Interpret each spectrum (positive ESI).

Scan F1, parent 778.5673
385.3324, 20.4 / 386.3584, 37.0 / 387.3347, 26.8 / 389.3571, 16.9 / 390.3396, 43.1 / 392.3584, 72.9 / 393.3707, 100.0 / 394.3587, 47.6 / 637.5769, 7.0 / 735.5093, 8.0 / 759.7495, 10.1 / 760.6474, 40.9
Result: Tentative composition C45H79NO7P+. The selected precursor is its M+2 isotope peak. tR 21.6 min.

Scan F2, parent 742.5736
146.9821, 21.5 C2H5NaO4P+ / 537.5254, 34.0 C35H69O3+ / 559.5073, 9.9 C35H68NaO3+ / 683.5002, 100.0 C37H73NaO7P+ loss of C3H9N / 742.5737, 32.2 precursor
Result: Ion C40H82NNaO7P+, likely [M+Na]+ of C40H82NO7P; structure open. Likely class: Glycerophospholipids. (p = 0.95). tR 21.6 min.

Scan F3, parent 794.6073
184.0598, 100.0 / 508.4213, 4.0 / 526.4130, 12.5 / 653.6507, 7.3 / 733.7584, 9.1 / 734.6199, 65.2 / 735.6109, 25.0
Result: Tentative composition C46H85NO7P+. This scan alone may not settle the call. tR 21.6 min.

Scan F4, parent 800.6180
184.0296, 100.0 C8H9O3P+• / 658.5719, 9.0 / 659.5743, 4.8 C39H80O5P+ / 676.5612, 5.4 / 755.4977, 4.2 / 756.5215, 55.1 / 757.5353, 40.0
Result: Tentative composition C45H87NO8P+. Likely class: Glycerophospholipids. (p = 0.69). tR 21.7 min.

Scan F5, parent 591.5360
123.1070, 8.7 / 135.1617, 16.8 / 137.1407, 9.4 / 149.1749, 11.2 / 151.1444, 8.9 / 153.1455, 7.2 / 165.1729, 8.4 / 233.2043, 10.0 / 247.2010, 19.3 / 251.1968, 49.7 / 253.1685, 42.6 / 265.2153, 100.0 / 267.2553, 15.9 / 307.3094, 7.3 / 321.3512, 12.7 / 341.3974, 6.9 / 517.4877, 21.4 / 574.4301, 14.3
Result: Tentative composition C38H71O4+. Some main peaks are unassigned, so the spectrum may be mixed. tR 21.8 min.

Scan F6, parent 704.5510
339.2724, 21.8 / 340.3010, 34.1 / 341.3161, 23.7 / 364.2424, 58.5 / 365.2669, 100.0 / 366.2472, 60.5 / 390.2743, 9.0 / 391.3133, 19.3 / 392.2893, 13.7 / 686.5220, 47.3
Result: Tentative composition C39H77NO7P+. The selected precursor is its M+2 isotope peak. tR 21.8 min.

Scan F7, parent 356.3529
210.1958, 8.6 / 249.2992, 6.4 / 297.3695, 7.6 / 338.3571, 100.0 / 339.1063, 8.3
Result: Tentative composition C22H46NO2+. Some main peaks are unassigned, so the spectrum may be mixed. tR 21.9 min.

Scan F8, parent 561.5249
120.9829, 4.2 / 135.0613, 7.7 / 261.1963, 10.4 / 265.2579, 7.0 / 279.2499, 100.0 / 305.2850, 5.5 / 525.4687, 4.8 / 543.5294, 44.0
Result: Tentative composition C37H69O3+. This scan alone may not settle the call. Some main peaks are unassigned, so the spectrum may be mixed. tR 21.9 min.

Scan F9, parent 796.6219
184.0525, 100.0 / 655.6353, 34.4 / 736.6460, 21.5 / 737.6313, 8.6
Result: Tentative composition C46H87NO7P+. This scan alone may not settle the call. (p = 0.57). tR 21.9 min.

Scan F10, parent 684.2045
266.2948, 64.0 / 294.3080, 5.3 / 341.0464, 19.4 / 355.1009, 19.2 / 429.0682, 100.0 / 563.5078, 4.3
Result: Likely siloxane background ion. This scan alone may not settle the call. (p = 0.93). tR 21.9 min.

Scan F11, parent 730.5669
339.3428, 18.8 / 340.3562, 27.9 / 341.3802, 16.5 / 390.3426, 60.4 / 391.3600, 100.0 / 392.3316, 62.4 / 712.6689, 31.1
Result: Tentative composition C41H79NO7P+. The selected precursor is its M+2 isotope peak. (p = 0.59). tR 22.0 min.

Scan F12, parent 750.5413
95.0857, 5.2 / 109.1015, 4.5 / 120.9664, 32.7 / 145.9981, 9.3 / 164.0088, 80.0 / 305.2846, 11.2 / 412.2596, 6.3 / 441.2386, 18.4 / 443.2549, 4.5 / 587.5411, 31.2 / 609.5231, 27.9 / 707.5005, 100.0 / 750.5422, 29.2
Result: Mass differences fit C2H8NO4P to 609.5231. By mass alone: 95.0857 C7H11+. Formula: undetermined. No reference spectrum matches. tR 22.0 min.

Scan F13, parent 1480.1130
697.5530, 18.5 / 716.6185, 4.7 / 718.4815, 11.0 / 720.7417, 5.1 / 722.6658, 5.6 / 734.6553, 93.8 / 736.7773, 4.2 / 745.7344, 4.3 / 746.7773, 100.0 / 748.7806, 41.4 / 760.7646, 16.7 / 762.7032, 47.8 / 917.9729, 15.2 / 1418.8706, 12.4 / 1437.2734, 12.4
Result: Tentative composition C84H157N2O14P2+. This ion alone may not settle the call. Some main peaks are unassigned, so the spectrum may be mixed. tR 22.1 min.

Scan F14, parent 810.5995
146.9823, 100.0 C2H5NaO4P+ / 467.2549, 5.3 C23H41NaO6P+ / 605.5527, 46.4 C39H73O4+ / 627.5347, 71.4 C39H72NaO4+ / 751.5274, 25.9 C41H77NaO8P+ loss of C3H9N / 810.6011, 10.5 precursor
Result: Tentative composition C44H86NNaO8P+. This scan alone may not settle the call. (p = 0.81). tR 22.3 min.

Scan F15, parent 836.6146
146.9824, 100.0 C2H5NaO4P+ / 184.0740, 12.1 / 467.2549, 5.0 C23H41NaO6P+ / 631.5684, 39.9 C41H75O4+ / 653.5502, 67.1 / 777.5429, 18.1 C43H79NaO8P+ loss of C3H9N / 836.6168, 6.6 precursor
Result: Ion C46H88NNaO8P+, likely [M+Na]+ of C46H88NO8P; structure open. Likely class: Glycerophospholipids. This scan alone may not settle the call. (p = 0.79). tR 22.3 min.

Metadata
Organism or sample type: Homo sapiens
Acquired on: LTQ Orbitrap Velos
Study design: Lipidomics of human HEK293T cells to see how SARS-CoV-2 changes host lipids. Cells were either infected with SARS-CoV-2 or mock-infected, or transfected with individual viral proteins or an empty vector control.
Time: 48 h
Treatment: viral protein orf7b plasmid
Strain: HEK293T
Material: cells
Study: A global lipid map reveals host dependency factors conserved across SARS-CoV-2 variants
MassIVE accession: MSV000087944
